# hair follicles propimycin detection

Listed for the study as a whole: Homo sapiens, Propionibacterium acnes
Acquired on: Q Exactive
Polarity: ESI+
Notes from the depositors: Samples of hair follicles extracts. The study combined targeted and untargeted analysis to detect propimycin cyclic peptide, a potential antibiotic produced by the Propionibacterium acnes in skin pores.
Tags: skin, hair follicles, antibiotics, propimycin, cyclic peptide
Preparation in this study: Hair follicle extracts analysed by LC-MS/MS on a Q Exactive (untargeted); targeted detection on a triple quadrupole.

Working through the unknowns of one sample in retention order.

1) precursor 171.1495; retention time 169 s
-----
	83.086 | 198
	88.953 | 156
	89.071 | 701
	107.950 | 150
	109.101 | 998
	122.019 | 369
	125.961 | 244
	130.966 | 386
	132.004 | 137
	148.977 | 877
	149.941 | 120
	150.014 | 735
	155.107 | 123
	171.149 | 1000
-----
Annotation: Ion formula probably C9H19N2O+. Much of the strong signal is not assigned to this ion.

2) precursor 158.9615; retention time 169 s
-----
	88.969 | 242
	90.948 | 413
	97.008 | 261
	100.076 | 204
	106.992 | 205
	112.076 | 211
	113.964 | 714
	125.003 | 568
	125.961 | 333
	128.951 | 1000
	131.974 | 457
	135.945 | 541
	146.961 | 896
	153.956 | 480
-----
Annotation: Likely inorganic or metal-containing ion. Estimated probability 0.80.

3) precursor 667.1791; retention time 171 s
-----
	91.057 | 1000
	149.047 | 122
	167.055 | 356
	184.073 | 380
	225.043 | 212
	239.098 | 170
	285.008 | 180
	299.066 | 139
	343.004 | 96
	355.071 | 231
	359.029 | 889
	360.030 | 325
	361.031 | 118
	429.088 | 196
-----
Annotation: Likely siloxane background ion. Estimated probability 0.95.

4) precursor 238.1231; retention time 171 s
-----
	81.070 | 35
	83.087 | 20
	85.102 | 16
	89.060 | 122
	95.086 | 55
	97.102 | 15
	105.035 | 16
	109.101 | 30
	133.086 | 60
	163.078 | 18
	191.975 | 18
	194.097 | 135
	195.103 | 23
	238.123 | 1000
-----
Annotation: By mass alone: 97.102 C7H13+, 89.060 C4H9O2+, 85.102 C6H13+, 83.087 C6H11+. Commonly read as 89.060 (polyethylene glycol unit), though other structures fit.

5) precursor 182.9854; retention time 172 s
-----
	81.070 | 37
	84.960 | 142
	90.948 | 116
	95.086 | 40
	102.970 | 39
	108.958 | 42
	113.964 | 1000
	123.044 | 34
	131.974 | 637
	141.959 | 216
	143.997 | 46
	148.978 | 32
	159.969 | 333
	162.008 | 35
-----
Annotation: Likely inorganic or metal-containing ion. Estimated probability 0.80.

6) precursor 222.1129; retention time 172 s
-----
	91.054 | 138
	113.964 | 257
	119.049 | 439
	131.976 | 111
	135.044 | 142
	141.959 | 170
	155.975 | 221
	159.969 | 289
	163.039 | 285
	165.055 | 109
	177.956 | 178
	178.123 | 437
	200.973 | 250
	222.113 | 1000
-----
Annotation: Ion formula probably C12H16NO3+.

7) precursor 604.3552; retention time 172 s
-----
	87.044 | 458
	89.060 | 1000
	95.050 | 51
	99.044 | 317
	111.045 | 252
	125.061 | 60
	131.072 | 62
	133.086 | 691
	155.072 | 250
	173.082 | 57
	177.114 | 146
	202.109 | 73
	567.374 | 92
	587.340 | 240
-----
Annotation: Ion formula C26H54NO14+; adduct and structure open. This scan alone may not settle the call. Estimated probability 0.95.
Annotated peaks: 202.109 = C9H16NO4+ | 177.114 = C11H15NO+• | 173.082 = C8H13O4+ | 155.072 = C11H9N+• | 133.086 = C6H13O3+ | 99.044 = C5H7O2+ | 89.060 = C4H9O2+ | 87.044 = C4H7O2+

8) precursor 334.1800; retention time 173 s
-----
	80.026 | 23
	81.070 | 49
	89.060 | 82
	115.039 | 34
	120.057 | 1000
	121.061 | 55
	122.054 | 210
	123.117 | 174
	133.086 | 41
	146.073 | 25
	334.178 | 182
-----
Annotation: Ion C16H29ClNO4+, likely [M+H]+ of C16H28ClNO4; structure open. Estimated probability 0.75.
Ranked candidates for C16H28ClNO4 [M+H]+: CC1(C)CC(OC(=O)CCCC(=O)O)CC(C)(C)N1CCCl (in silico) (14%) | not listed (86%)
Annotated peaks: 334.178 = C16H29ClNO4+ (precursor) | 123.117 = C9H15+ | 120.057 = C5H11ClN+ | 81.070 = C6H9+

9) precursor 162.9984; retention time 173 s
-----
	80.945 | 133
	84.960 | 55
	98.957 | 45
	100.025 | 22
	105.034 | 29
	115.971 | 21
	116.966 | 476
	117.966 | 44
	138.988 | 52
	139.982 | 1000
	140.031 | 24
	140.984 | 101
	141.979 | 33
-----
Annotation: Likely inorganic or metal-containing ion. Estimated probability 0.80.

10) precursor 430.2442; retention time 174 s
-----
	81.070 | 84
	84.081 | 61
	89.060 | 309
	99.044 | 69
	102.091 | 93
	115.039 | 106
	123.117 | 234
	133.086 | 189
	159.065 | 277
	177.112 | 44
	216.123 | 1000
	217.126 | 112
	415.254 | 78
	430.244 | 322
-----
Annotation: [M+H]+ of C21H35NO8; best candidate, uncertain: COC(=O)CCC(=O)OCCN1C(C)(C)CC(OC(=O)CCC(=O)OC)CC1(C)C. Estimated probability 0.65.
Ranked candidates for C21H35NO8 [M+H]+: COC(=O)CCC(=O)OCCN1C(C)(C)CC(OC(=O)CCC(=O)OC)CC1(C)C (65%) | not listed (35%)
Annotated peaks: 430.244 = C21H36NO8+ (precursor) | 216.123 = C10H18NO4+ | 177.112 = C8H17O4+ | 159.065 = C7H11O4+ | 133.086 = C6H13O3+ | 123.117 = C9H15+ | 115.039 = C5H7O3+ | 102.091 = C5H12NO+ | 99.044 = C5H7O2+ | 89.060 = C4H9O2+ | 84.081 = C5H10N+ | 81.070 = C6H9+

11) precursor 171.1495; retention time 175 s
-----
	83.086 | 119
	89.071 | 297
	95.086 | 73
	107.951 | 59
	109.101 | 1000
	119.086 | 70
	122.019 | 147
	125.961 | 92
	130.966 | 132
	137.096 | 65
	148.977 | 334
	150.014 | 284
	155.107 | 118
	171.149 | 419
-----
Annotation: Ion formula probably C9H19N2O+. Estimated probability 0.59.
Annotated peaks: 171.149 = C9H19N2O+ (precursor) | 109.101 = C8H13+ loss of CH6N2O | 95.086 = C7H11+ loss of C2H8N2O | 89.071 = C3H9N2O+ loss of C6H10 | 83.086 = C6H11+ loss of C3H8N2O

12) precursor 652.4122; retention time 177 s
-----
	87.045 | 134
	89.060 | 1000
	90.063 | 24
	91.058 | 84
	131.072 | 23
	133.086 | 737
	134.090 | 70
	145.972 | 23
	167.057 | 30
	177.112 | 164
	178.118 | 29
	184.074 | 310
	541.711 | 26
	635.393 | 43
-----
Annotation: By mass alone: 89.060 C4H9O2+, 87.045 C4H7O2+. Commonly read as 89.060 (polyethylene glycol unit), though other structures fit.

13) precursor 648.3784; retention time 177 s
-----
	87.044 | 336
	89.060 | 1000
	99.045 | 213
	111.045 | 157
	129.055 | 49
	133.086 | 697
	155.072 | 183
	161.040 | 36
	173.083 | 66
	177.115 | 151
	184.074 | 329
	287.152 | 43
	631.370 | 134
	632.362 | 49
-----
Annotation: By mass alone: 99.045 C5H7O2+, 89.060 C4H9O2+, 87.044 C4H7O2+. Commonly read as 89.060 (polyethylene glycol unit), though other structures fit.

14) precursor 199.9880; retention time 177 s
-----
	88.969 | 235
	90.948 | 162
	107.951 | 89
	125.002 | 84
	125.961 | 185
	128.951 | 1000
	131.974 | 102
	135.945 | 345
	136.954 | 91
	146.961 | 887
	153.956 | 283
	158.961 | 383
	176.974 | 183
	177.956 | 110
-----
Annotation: Likely inorganic or metal-containing ion. Estimated probability 0.80.

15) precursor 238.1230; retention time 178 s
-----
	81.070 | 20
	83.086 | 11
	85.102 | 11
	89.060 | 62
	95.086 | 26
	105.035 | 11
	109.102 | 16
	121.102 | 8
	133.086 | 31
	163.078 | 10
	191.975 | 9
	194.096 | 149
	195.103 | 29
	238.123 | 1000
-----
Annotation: By mass alone: 89.060 C4H9O2+, 85.102 C6H13+, 83.086 C6H11+. Commonly read as 89.060 (polyethylene glycol unit), though other structures fit.

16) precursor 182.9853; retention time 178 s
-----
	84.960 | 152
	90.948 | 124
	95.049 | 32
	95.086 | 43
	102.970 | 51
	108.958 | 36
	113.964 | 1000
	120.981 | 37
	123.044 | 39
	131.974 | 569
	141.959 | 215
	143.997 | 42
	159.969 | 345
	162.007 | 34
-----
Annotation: Likely inorganic or metal-containing ion. Estimated probability 0.80.

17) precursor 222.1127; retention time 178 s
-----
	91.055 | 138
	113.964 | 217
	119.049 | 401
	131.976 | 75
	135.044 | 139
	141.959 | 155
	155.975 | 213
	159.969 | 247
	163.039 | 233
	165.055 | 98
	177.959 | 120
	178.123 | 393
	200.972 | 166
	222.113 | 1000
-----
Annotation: Ion formula probably C12H16NO3+.

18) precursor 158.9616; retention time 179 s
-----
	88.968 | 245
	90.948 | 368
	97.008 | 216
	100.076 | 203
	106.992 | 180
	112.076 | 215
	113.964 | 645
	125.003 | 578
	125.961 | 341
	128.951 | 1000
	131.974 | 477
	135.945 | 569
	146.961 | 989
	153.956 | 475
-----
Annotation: Likely inorganic or metal-containing ion. Estimated probability 0.80.

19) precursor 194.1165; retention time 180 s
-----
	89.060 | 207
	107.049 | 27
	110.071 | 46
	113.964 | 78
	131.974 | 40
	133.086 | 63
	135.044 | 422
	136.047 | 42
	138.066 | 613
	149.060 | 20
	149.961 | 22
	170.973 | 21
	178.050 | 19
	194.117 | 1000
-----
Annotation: Ion formula C11H16NO2+; adduct and structure open. This scan alone may not settle the call.

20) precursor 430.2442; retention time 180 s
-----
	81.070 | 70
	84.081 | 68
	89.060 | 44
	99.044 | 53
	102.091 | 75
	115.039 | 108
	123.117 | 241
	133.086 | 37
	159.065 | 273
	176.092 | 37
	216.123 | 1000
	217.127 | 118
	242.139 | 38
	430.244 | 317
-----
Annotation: Likely COC(=O)CCC(=O)OCCN1C(C)(C)CC(OC(=O)CCC(=O)OC)CC1(C)C (C21H35NO8, [M+H]+). Class: Carboxylic acids and derivatives. Estimated probability 0.78.
Ranked candidates for C21H35NO8 [M+H]+: COC(=O)CCC(=O)OCCN1C(C)(C)CC(OC(=O)CCC(=O)OC)CC1(C)C (78%) | not listed (22%)
Annotated peaks: 430.244 = C21H36NO8+ (precursor) | 216.123 = C10H18NO4+ | 159.065 = C7H11O4+ | 123.117 = C9H15+ | 115.039 = C5H7O3+ | 102.091 = C5H12NO+ | 99.044 = C5H7O2+ | 89.060 = C4H9O2+ | 84.081 = C5H10N+ tetrahydropyridinium (piperidine type) | 81.070 = C6H9+

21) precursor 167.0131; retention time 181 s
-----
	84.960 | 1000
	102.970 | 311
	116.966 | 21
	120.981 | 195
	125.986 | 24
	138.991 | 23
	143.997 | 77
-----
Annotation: Likely inorganic or metal-containing ion. Estimated probability 0.80.

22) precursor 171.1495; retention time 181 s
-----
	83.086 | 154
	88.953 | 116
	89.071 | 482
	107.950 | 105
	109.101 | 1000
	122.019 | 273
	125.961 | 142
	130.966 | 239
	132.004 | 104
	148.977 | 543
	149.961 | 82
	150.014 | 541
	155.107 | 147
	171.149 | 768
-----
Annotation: Ion formula probably C9H19N2O+.

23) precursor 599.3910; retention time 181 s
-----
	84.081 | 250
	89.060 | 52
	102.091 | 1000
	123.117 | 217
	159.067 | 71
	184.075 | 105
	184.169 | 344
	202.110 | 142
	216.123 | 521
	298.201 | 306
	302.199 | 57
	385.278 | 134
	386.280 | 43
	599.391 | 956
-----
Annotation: By mass alone: 123.117 C9H15+, 89.060 C4H9O2+, 84.081 C5H10N+. Commonly read as 84.081 (lysine or pipecolate immonium), though other structures fit.

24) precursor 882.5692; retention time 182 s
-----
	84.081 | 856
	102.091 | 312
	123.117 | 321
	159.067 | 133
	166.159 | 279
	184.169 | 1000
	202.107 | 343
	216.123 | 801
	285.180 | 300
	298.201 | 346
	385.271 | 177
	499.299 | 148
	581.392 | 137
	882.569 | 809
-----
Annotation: By mass alone: 166.159 C11H20N+, 123.117 C9H15+, 84.081 C5H10N+. Commonly read as 84.081 (lysine or pipecolate immonium), though other structures fit.

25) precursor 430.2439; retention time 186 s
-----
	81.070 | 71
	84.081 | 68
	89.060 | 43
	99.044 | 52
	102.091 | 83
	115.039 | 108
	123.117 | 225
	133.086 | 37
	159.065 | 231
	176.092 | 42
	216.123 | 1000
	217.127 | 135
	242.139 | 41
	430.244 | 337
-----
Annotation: Likely COC(=O)CCC(=O)OCCN1C(C)(C)CC(OC(=O)CCC(=O)OC)CC1(C)C (C21H35NO8, [M+H]+). Class: Carboxylic acids and derivatives. Estimated probability 0.78.
Ranked candidates for C21H35NO8 [M+H]+: COC(=O)CCC(=O)OCCN1C(C)(C)CC(OC(=O)CCC(=O)OC)CC1(C)C (78%) | not listed (22%)
Annotated peaks: 430.244 = C21H36NO8+ (precursor) | 242.139 = C12H20NO4+ | 216.123 = C10H18NO4+ | 176.092 = C7H14NO4+ | 159.065 = C7H11O4+ | 123.117 = C9H15+ | 115.039 = C5H7O3+ | 102.091 = C5H12NO+ | 99.044 = C5H7O2+ | 89.060 = C4H9O2+ | 84.081 = C5H10N+ tetrahydropyridinium (piperidine type) | 81.070 = C6H9+

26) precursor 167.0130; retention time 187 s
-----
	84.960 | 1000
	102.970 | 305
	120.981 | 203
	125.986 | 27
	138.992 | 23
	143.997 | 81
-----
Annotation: Likely inorganic or metal-containing ion. Estimated probability 0.80.

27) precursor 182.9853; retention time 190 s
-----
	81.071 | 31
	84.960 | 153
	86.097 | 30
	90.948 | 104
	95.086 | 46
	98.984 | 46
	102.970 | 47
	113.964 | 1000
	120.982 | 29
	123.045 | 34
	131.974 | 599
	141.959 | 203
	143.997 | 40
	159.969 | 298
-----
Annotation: Likely inorganic or metal-containing ion. Estimated probability 0.80.

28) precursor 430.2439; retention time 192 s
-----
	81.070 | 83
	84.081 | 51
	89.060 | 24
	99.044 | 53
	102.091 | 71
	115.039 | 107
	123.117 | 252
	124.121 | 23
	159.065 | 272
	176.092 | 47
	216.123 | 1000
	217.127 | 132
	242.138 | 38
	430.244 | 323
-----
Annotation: Likely COC(=O)CCC(=O)OCCN1C(C)(C)CC(OC(=O)CCC(=O)OC)CC1(C)C (C21H35NO8, [M+H]+). Class: Carboxylic acids and derivatives. Estimated probability 0.78.
Ranked candidates for C21H35NO8 [M+H]+: COC(=O)CCC(=O)OCCN1C(C)(C)CC(OC(=O)CCC(=O)OC)CC1(C)C (78%) | not listed (22%)
Annotated peaks: 430.244 = C21H36NO8+ (precursor) | 216.123 = C10H18NO4+ | 176.092 = C7H14NO4+ | 159.065 = C7H11O4+ | 123.117 = C9H15+ | 115.039 = C5H7O3+ | 102.091 = C5H12NO+ | 99.044 = C5H7O2+ | 84.081 = C5H10N+ tetrahydropyridinium (piperidine type) | 81.070 = C6H9+

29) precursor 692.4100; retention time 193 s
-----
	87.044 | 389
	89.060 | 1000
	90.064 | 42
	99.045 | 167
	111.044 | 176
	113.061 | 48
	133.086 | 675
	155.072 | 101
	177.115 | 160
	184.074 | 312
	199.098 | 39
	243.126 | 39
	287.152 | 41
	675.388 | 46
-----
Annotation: Formula candidates: C30H62NO16+ 0.12. By mass alone: 99.045 C5H7O2+, 89.060 C4H9O2+, 87.044 C4H7O2+. Commonly read as 89.060 (polyethylene glycol unit), though other structures fit.
